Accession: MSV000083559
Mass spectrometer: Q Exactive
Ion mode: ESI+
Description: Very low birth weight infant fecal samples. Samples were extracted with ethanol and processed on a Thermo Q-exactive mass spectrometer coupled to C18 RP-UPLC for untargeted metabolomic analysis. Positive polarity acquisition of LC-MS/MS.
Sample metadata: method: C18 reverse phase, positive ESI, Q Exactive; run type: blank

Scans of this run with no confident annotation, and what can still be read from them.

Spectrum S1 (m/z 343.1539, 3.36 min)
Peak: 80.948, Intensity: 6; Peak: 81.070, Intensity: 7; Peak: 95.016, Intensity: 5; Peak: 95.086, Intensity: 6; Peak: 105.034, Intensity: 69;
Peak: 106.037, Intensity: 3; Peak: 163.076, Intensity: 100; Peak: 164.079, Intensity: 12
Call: Peaks explained: 163.076 C10H11O2+, 105.034 C7H5O+, 95.086 C7H11+, 81.070 C6H9+. Tentatively Di(propylene glycol) dibenzoate, CC(COCC(C)OC(=O)c1ccccc1)OC(=O)c1ccccc1 (C20H22O5, [M+H]+). Likely class: Benzene and substituted derivatives.
Possible structures for C20H22O5 [M+H]+ (probability): Di(propylene glycol) dibenzoate, CC(COCC(C)OC(=O)c1ccccc1)OC(=O)c1ccccc1, p=0.60; 2-(2-benzoyloxypropoxy)propyl benzoate, CC(COC(=O)c1ccccc1)OCC(C)OC(=O)c1ccccc1, p=0.11; 3-(3-benzoyloxypropoxy)propyl benzoate, O=C(OCCCOCCCOC(=O)c1ccccc1)c1ccccc1, p=0.10; 2-(1-benzoyloxypropan-2-yloxy)propyl benzoate, CC(COC(=O)c1ccccc1)OC(C)COC(=O)c1ccccc1, p=0.09; none of these, p=0.10

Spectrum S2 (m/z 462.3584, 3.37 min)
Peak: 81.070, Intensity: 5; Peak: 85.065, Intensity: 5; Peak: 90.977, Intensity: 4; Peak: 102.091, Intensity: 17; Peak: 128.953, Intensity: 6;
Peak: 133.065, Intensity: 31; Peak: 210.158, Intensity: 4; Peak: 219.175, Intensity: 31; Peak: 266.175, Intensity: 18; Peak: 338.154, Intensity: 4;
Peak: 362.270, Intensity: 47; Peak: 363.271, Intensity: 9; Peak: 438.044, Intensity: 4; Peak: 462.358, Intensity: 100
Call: Main product ions: 362.270 C22H36NO3+, 266.175 C15H24NO3+, 219.175 C15H23O+, 133.065 C9H9O+. Ion C28H48NO4+, likely [M+H]+ of C28H47NO4; structure open.
Possible structures for C28H47NO4 [M+H]+ (probability): CCCCc1cc(CCC(=O)OCCN2C(C)(C)CC(O)CC2(C)C)cc(CCCC)c1O, p=0.21; CC(C)(C)c1cc(CCC(=O)OCCN2C(C)(C)CC(O)CC2(C)C)cc(C(C)(C)C)c1O (in silico), p=0.09; CC(C)(C)c1cc(CCC(=O)OC2CC(C)(C)N(CCO)C(C)(C)C2)cc(C(C)(C)C)c1O, p=0.08; none of these, p=0.62

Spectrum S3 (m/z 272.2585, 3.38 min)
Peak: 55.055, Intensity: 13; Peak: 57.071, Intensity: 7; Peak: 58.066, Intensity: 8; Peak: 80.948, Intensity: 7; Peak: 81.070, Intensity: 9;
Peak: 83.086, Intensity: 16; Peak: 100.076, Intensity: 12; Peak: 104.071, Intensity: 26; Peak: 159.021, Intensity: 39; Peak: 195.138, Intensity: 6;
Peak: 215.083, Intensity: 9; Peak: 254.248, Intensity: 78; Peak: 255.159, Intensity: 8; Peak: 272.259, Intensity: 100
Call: Ion C16H34NO2+, likely [M+H]+ of C16H33NO2; structure open.
Possible structures for C16H33NO2 [M+H]+ (probability): 3-dehydrohexadecasphinganine, CCCCCCCCCCCCCC(=O)C(N)CO, p=0.11; 2-hydroxy-N-methylpentadecanamide, CCCCCCCCCCCCCC(O)C(=O)NC, p=0.04; none of these, p=0.85

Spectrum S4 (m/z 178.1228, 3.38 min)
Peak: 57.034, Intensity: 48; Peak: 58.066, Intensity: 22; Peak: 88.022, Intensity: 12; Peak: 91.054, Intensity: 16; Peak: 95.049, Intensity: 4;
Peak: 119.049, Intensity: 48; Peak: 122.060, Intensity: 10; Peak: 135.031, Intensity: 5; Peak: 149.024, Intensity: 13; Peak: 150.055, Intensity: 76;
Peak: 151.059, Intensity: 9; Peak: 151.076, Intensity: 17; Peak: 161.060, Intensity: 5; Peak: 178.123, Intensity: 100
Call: Fragment formulas: 119.049 C8H7O+, 91.054 C7H7+, 58.066 C3H8N+, 57.034 C3H5O+. Ion C11H16NO+, likely [M+H]+ of C11H15NO; structure open.

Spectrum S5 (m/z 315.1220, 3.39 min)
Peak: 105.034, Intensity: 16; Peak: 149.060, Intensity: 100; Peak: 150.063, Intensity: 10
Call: Peaks explained: 149.060 C9H9O2+, 105.034 C7H5O+. Likely Diethylene glycol dibenzoate, O=C(OCCOCCOC(=O)c1ccccc1)c1ccccc1 (C18H18O5, [M+H]+).
Possible structures for C18H18O5 [M+H]+ (probability): Diethylene glycol dibenzoate, O=C(OCCOCCOC(=O)c1ccccc1)c1ccccc1, p=0.84; none of these, p=0.16

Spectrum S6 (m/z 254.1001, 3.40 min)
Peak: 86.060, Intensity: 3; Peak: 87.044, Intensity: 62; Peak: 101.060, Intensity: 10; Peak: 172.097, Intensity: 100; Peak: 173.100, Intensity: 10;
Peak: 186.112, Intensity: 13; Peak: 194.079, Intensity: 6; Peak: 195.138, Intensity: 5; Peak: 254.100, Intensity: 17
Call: Fragment formulas: 194.079 C8H13NNaO3+, 186.112 C9H16NO3+, 172.097 C8H14NO3+, 101.060 C5H9O2+, 87.044 C4H7O2+. Tentatively 2-[acetyl(2-acetyloxyethyl)amino]ethyl acetate, CC(=O)OCCN(CCOC(C)=O)C(C)=O (C10H17NO5, [M+Na]+). Likely class: Carboxylic acids and derivatives.
Possible structures for C10H17NO5 [M+Na]+ (probability): 2-[acetyl(2-acetyloxyethyl)amino]ethyl acetate, CC(=O)OCCN(CCOC(C)=O)C(C)=O, p=0.65; none of these, p=0.35

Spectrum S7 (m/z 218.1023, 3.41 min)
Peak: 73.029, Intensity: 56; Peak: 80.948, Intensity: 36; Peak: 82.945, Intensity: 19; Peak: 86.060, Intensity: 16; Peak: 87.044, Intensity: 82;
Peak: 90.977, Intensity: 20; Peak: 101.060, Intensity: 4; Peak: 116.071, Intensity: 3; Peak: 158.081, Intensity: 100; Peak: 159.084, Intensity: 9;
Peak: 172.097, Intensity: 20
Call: Peaks explained: 158.081 C7H12NO3+, 87.044 C4H7O2+, 73.029 C3H5O2+. Ion C9H16NO5+, likely [M+H]+ of C9H15NO5; structure open.

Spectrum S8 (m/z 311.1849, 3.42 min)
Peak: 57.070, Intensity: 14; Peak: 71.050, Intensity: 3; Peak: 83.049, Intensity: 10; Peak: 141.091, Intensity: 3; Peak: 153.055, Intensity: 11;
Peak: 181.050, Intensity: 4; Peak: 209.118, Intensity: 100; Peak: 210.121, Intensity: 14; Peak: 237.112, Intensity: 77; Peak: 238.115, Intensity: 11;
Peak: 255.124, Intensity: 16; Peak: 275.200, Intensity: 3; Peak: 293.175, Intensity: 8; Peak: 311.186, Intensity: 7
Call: Ion C17H27O5+, likely [M+H]+ of C17H26O5; structure open.

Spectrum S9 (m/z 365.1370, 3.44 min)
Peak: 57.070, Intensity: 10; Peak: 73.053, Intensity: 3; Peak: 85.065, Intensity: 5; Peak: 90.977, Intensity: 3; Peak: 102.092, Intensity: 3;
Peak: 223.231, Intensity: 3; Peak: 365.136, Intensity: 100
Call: Best ion formula, uncertain: C20H22NaO5+. This scan alone may not settle the call.

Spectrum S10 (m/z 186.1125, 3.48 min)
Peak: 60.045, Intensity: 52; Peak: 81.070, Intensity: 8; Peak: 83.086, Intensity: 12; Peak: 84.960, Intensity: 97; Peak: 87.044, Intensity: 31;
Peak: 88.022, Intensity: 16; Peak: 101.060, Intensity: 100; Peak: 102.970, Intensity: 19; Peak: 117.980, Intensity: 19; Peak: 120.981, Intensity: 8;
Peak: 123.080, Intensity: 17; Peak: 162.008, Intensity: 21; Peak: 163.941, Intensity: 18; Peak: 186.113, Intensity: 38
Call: Ion C9H16NO3+, likely [M+H]+ of C9H15NO3; structure open. This scan alone may not settle the call.

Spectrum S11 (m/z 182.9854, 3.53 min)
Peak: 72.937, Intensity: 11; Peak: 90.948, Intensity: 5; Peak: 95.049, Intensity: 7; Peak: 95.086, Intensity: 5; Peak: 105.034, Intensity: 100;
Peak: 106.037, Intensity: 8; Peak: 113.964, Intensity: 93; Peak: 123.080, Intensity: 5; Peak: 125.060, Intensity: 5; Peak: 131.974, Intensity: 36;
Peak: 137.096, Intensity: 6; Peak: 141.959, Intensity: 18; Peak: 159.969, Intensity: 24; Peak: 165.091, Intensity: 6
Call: Likely inorganic or metal-containing ion.

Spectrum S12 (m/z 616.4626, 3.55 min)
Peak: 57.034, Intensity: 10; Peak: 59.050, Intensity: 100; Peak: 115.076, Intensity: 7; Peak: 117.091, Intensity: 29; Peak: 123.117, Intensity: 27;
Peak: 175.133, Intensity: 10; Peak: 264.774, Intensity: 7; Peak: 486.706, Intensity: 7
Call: Assigned ions: 175.133 C9H19O3+, 123.117 C9H15+, 117.091 C6H13O2+, 115.076 C6H11O2+, 59.050 C3H7O+, 57.034 C3H5O+. Likely PPG (10), CC(O)COC(C)COC(C)COC(C)COC(C)COC(C)COC(C)COC(C)COC(C)COC(C)CO (C30H62O11, [M+NH4]+). Likely class: Organooxygen compounds.
Possible structures for C30H62O11 [M+NH4]+ (probability): PPG (10), CC(O)COC(C)COC(C)COC(C)COC(C)COC(C)COC(C)COC(C)COC(C)COC(C)CO, p=0.79; CC(O)COC(C)COC(C)COC(C)COC(C)COCC(C)OCC(C)OCC(C)OCC(C)OCC(C)O, p=0.06; none of these, p=0.15

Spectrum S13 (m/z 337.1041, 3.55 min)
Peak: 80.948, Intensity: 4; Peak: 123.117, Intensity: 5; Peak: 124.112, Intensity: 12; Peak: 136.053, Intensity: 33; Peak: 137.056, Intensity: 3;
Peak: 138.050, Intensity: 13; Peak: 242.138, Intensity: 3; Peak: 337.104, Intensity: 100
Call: Best ion formula, uncertain: C18H18NaO5+. This scan alone may not settle the call.

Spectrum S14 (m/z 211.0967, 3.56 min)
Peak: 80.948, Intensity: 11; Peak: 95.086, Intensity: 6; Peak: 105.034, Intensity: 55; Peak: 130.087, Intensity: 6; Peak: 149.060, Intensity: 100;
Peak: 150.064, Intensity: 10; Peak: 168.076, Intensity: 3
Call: Fragment formulas: 149.060 C9H9O2+, 105.034 C7H5O+, 95.086 C7H11+. [M+H]+ of C11H14O4; a weak lead is 2-(2-Hydroxyethoxy)ethyl benzoate, O=C(OCCOCCO)c1ccccc1 or something close to it. Likely class: Benzene and substituted derivatives.
Possible structures for C11H14O4 [M+H]+ (probability): 2-(2-Hydroxyethoxy)ethyl benzoate, O=C(OCCOCCO)c1ccccc1, p=0.43; none of these, p=0.57

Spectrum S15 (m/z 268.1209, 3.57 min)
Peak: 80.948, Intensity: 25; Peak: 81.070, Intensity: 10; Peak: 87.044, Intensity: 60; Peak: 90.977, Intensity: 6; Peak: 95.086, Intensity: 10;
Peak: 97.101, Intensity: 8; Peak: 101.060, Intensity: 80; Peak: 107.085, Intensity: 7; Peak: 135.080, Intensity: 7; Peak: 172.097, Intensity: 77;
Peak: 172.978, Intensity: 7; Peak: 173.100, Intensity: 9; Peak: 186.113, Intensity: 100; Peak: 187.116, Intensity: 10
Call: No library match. Tentative formulas, best first: C10H22NO5S+ (79% of fragment height). Fragments with one fitting formula: 107.085 C8H11+, 97.101 C7H13+, 95.086 C7H11+, 87.044 C4H7O2+, 81.070 C6H9+.

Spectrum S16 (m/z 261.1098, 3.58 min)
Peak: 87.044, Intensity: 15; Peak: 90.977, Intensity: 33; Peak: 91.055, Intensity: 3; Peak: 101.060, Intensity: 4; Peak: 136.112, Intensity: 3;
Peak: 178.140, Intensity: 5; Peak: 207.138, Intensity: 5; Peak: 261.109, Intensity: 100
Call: Best ion formula, uncertain: C13H18NaO4+. This scan alone may not settle the call.

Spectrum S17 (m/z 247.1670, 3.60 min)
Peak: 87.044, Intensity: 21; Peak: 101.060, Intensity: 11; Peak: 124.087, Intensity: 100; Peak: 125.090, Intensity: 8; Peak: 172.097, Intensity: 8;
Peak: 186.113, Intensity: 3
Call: Best ion formula, uncertain: C12H19N6+. This spectrum alone may not be enough to confirm it.

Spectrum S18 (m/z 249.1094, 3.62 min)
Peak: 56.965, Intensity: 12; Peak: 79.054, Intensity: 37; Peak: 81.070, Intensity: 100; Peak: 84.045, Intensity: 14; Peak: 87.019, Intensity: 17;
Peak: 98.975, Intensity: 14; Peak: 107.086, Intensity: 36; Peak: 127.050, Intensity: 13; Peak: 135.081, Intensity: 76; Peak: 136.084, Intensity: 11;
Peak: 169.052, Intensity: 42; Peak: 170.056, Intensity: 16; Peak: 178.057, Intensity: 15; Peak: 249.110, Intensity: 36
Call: Fragments: 135.081 C9H11O+, 107.086 C8H11+, 81.070 C6H9+, 79.054 C6H7+. Best ion formula, uncertain: C12H18NaO4+.

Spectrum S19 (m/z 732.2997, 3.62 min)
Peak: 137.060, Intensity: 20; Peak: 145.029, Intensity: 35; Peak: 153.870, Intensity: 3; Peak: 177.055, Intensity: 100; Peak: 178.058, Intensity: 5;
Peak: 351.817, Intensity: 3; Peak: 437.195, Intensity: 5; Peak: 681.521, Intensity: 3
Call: Best ion formula, uncertain: C40H46NO12+. This ion alone may not settle the call.

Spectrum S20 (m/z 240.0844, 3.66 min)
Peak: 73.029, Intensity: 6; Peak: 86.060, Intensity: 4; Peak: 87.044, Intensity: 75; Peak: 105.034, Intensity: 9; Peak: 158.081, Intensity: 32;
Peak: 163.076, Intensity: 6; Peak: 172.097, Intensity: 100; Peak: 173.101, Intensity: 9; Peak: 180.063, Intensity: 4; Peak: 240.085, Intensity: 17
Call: Ion C9H15NNaO5+, likely [M+Na]+ of C9H15NO5; structure open. This ion alone may not settle the call.

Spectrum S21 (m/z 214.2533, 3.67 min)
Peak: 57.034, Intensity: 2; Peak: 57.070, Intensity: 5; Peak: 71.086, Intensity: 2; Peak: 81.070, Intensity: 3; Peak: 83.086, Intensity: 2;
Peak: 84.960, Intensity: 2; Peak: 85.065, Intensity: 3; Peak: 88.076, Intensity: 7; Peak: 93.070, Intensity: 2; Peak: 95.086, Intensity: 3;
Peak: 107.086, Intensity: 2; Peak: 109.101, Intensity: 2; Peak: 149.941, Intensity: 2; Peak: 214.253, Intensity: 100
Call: Assigned ions: 83.086 C6H11+, 71.086 C5H11+, 57.070 C4H9+. Composition C14H32N+; not identified further.

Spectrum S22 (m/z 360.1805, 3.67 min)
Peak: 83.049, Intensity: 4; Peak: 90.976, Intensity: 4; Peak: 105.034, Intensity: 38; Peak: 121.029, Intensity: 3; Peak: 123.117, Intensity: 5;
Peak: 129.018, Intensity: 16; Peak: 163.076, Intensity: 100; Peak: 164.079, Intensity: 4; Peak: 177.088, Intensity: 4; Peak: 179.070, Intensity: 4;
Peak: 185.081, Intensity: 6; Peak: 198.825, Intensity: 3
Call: Tentatively Di(propylene glycol) dibenzoate, CC(COCC(C)OC(=O)c1ccccc1)OC(=O)c1ccccc1 (C20H22O5, [M+NH4]+). Likely class: Benzene and substituted derivatives.
Possible structures for C20H22O5 [M+NH4]+ (probability): Di(propylene glycol) dibenzoate, CC(COCC(C)OC(=O)c1ccccc1)OC(=O)c1ccccc1, p=0.60; 2-(2-benzoyloxypropoxy)propyl benzoate, CC(COC(=O)c1ccccc1)OCC(C)OC(=O)c1ccccc1, p=0.14; 2-(1-benzoyloxypropan-2-yloxy)propyl benzoate, CC(COC(=O)c1ccccc1)OC(C)COC(=O)c1ccccc1, p=0.06; 3-(3-benzoyloxypropoxy)propyl benzoate, O=C(OCCCOCCCOC(=O)c1ccccc1)c1ccccc1, p=0.04; none of these, p=0.16

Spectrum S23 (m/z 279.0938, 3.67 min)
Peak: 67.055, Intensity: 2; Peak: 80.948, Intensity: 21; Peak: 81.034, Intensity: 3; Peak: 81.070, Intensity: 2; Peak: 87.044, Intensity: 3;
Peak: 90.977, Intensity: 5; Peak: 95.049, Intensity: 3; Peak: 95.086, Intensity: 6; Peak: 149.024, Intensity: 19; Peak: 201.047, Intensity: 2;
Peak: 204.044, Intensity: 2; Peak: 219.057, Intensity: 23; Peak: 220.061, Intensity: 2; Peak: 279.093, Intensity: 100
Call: Composition C18H16OP+; not identified further.

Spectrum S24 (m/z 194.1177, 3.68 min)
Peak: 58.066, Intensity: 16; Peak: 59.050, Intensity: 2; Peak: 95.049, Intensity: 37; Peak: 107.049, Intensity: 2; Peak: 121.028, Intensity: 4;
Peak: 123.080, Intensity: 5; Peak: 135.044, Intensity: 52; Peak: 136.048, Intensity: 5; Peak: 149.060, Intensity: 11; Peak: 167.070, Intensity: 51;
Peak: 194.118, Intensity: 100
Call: Fragments: 149.060 C9H9O2+, 135.044 C8H7O2+, 95.049 C6H7O+, 58.066 C3H8N+. Ion C11H16NO2+, likely [M+H]+ of C11H15NO2; structure open.

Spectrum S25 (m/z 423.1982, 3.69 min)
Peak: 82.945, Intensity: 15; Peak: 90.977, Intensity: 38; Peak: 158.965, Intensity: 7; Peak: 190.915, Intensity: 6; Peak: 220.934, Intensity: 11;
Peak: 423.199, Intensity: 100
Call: Composition C20H32NaO8+; not identified further. This ion alone may not settle the call.

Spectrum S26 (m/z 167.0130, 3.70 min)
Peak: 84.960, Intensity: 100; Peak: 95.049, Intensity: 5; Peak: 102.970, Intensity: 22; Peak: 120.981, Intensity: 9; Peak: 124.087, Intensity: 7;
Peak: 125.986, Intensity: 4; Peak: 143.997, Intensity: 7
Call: Likely inorganic or metal-containing ion.

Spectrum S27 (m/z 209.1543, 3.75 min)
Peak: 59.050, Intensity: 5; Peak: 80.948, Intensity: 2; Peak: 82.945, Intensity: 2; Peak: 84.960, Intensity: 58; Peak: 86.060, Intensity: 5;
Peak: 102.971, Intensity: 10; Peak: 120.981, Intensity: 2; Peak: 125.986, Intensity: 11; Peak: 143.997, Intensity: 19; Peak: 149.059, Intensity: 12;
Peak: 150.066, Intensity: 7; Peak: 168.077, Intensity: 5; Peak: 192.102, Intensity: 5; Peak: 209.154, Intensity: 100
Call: Best ion formula, uncertain: C13H21O2+. This scan alone may not settle the call.

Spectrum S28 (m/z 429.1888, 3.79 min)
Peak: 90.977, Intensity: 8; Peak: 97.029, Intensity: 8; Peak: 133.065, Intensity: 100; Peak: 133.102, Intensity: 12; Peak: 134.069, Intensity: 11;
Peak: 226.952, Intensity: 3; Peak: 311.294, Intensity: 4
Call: Assigned ions: 133.102 C10H13+, 133.065 C9H9O+, 97.029 C5H5O2+. Best ion formula, uncertain: C24H29O7+.

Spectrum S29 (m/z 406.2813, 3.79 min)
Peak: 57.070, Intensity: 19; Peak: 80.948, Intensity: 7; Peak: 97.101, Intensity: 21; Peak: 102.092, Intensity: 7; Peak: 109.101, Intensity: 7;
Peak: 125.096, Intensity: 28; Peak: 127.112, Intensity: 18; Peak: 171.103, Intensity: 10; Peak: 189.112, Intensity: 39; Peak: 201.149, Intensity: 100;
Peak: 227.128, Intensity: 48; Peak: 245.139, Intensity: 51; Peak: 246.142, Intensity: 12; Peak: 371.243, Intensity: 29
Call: Peaks explained: 245.139 C12H21O5+, 201.149 C11H21O3+. Best ion formula, uncertain: C20H40NO7+.
